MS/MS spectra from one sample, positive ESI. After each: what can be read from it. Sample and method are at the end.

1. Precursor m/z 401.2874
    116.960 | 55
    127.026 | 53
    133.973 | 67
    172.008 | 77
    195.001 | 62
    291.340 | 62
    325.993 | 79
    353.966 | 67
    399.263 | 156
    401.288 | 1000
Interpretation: Ion formula C20H42NaO6+; adduct and structure open. Another ion of the same compound would help confirm this. Elutes at 339 s.

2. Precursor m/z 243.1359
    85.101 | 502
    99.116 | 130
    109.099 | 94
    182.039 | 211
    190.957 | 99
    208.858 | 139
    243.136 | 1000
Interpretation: Best ion formula, uncertain: C14H20NaO2+. A better scan would help confirm this. (p = 0.82). Elutes at 341 s.
Peaks: m/z 243.136 C14H20NaO2+ (precursor); m/z 99.116 C7H15+; m/z 85.101 C6H13+

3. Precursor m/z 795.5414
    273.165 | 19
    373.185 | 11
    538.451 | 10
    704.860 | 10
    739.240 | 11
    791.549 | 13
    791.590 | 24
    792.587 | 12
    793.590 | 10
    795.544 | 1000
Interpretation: Best ion formula, uncertain: C39H80NaO14+. Another ion of the same compound would help confirm this. Elutes at 348 s.

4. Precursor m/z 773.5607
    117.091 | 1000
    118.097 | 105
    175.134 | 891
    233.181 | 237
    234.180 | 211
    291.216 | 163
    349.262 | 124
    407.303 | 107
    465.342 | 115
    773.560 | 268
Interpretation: Best ion formula, uncertain: C39H81O14+. A better scan would help confirm this. Elutes at 348 s.

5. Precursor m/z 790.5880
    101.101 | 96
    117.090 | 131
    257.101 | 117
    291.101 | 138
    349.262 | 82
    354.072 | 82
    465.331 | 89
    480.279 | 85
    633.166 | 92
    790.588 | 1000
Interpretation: Best ion formula, uncertain: C39H84NO14+. A better scan would help confirm this. Elutes at 349 s.

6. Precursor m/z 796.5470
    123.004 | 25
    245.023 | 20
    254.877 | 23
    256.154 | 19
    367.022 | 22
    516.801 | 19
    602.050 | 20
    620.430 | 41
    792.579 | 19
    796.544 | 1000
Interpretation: Best ion formula, uncertain: C42H80NNaO9P+. Another ion of the same compound would help confirm this. Elutes at 350 s.

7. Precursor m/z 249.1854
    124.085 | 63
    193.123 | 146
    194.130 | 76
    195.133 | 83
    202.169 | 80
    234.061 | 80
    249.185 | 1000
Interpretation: Best ion formula, uncertain: C16H25O2+. Elutes at 354 s.

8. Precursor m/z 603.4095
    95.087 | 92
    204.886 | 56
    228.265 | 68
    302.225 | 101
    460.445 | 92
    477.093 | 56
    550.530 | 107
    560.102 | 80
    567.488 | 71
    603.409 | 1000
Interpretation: Best ion formula, uncertain: C30H60NaO10+. Another ion of the same compound would help confirm this. Elutes at 357 s.

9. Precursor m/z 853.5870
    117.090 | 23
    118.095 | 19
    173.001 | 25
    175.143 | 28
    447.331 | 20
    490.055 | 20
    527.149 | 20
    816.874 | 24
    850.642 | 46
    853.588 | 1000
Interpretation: Best ion formula, uncertain: C42H86NaO15+. Another ion of the same compound would help confirm this. Elutes at 362 s.

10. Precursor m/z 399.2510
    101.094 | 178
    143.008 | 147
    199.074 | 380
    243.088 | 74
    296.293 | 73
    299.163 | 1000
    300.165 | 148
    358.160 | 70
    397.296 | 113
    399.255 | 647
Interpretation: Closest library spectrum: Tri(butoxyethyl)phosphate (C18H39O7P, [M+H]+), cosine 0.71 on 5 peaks; too weak to name it. Elutes at 364 s.

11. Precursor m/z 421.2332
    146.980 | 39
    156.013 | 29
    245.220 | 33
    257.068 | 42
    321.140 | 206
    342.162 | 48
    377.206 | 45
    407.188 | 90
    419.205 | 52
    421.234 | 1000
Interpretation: Ion formula C18H39NaO7P+; adduct and structure open. Elutes at 364 s.

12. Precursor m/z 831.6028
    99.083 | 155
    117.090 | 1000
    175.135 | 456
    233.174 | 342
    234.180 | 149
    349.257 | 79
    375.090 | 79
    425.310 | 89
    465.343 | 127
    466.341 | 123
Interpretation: [M+H]+ of C42H86O15; best candidate, uncertain: CC(O)COC(C)COC(C)COC(C)COC(C)COC(C)COC(C)COC(C)COC(C)COC(C)COC(C)COC(C)COC(C)COC(C)CO. A better scan would help confirm this. (p = 0.66). Elutes at 364 s.
Peaks: m/z 465.343 C24H49O8+; m/z 425.310 C21H45O8+; m/z 349.257 C18H37O6+; m/z 233.174 C12H25O4+; m/z 117.090 C6H13O2+
Structure candidates for C42H86O15 [M+H]+, most likely first: CC(O)COC(C)COC(C)COC(C)COC(C)COC(C)COC(C)COC(C)COC(C)COC(C)COC(C)COC(C)COC(C)COC(C)CO, p=0.66; not listed, p=0.34

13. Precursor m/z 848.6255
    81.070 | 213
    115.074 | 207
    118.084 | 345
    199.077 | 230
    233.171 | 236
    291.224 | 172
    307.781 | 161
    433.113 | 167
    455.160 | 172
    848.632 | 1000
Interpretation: Best ion formula, uncertain: C42H90NO15+. A better scan would help confirm this. Elutes at 365 s.

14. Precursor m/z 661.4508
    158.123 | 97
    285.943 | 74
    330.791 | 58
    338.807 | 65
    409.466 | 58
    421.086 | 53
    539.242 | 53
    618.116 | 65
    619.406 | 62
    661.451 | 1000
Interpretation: Best ion formula, uncertain: C35H65O11+. A better scan would help confirm this. Elutes at 372 s.

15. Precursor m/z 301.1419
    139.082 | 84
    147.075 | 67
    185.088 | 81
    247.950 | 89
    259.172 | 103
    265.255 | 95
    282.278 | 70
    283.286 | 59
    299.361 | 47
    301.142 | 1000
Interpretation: Best ion formula, uncertain: C16H22NaO4+. A better scan would help confirm this. Elutes at 373 s.

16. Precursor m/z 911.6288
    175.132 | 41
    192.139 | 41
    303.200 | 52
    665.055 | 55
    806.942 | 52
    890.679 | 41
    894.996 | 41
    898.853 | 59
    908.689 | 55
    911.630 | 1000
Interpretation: Ion formula C45H92NaO16+; adduct and structure open. Another ion of the same compound would help confirm this. Elutes at 378 s.

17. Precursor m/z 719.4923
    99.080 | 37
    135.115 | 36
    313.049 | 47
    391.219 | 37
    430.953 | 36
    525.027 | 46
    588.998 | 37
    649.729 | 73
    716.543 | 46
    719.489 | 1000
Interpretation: Best ion formula, uncertain: C36H72NaO12+. Another ion of the same compound would help confirm this. Elutes at 388 s.

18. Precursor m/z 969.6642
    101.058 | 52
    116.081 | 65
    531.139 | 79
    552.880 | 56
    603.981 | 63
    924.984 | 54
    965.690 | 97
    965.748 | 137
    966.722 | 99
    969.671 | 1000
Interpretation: Best ion formula, uncertain: C48H98NaO17+. Another ion of the same compound would help confirm this. Elutes at 392 s.

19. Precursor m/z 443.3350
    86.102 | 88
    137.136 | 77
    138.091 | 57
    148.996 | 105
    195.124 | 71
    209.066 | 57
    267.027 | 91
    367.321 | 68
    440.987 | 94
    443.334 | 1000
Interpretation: Best ion formula, uncertain: C23H48NaO6+. Another ion of the same compound would help confirm this. Elutes at 395 s.

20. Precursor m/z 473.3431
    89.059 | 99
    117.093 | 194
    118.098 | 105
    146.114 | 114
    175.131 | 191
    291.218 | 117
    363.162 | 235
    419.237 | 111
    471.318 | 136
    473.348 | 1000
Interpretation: By mass alone: 118.098 C4H12N3O+, 89.059 C4H9O2+. Elutes at 395 s.

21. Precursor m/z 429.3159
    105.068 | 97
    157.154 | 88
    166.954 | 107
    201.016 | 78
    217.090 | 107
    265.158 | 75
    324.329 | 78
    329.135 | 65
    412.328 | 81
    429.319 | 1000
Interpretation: Best ion formula, uncertain: C22H46NaO6+. Another ion of the same compound would help confirm this. Elutes at 396 s.

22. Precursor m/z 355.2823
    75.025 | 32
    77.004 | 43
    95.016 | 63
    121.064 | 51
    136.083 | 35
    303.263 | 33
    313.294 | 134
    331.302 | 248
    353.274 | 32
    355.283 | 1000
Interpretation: Best ion formula, uncertain: C21H39O4+. A better scan would help confirm this. Elutes at 404 s.

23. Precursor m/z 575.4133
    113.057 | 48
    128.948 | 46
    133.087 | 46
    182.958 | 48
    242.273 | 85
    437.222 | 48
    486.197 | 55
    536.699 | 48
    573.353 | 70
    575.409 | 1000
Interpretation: Best ion formula, uncertain: C29H60NaO9+. Another ion of the same compound would help confirm this. Elutes at 408 s.

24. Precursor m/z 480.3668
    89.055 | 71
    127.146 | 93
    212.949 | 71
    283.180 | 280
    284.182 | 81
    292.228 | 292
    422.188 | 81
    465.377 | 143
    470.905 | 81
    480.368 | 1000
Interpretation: Best ion formula, uncertain: C26H51NNaO5+. Another ion of the same compound would help confirm this. Elutes at 410 s.

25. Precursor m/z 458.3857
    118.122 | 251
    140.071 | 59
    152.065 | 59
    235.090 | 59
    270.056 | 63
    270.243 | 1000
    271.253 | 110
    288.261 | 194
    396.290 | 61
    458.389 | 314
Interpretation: Best ion formula, uncertain: C26H52NO5+. A better scan would help confirm this. (p = 0.83). Elutes at 411 s.
Peaks: m/z 458.389 C26H52NO5+ (precursor); m/z 270.243 C16H32NO2+; m/z 140.071 C7H10NO2+; m/z 118.122 C6H16NO+

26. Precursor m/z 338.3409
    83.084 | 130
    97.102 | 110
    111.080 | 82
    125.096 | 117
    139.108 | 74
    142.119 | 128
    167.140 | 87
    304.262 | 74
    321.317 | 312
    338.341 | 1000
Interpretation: Best ion formula, uncertain: C22H44NO+. Elutes at 424 s.

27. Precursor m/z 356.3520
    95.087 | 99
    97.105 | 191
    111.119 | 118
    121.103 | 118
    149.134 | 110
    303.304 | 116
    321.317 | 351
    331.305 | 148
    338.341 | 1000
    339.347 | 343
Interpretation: Likely formula C22H45NO2 ([M+H]+, ion C22H46NO2+). A better scan would help confirm this. (p = 0.76). Elutes at 424 s.
Peaks: m/z 338.341 C22H44NO+; m/z 303.304 C22H39+

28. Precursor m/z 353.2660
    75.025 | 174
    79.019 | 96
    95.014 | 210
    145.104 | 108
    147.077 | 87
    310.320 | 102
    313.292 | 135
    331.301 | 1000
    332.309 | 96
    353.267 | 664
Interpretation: Ion formula C19H38NaO4+; adduct and structure open. Another ion of the same compound would help confirm this. Much of the strong signal is not assigned to this ion. Elutes at 430 s.

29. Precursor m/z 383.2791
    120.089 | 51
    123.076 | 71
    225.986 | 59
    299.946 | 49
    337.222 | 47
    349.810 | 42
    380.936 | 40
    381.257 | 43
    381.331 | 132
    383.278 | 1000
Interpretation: Best ion formula, uncertain: C22H39O5+. A better scan would help confirm this. Elutes at 440 s.

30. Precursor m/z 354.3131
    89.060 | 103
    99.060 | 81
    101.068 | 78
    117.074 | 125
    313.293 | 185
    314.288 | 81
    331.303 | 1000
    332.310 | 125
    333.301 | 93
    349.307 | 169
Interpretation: By mass alone: 89.060 C4H9O2+. Elutes at 453 s.

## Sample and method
Species named by the depositors: Homo sapiens
Instrument: maXis
Study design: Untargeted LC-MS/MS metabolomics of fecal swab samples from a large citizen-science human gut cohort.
Project: AmericanGut3K dataset
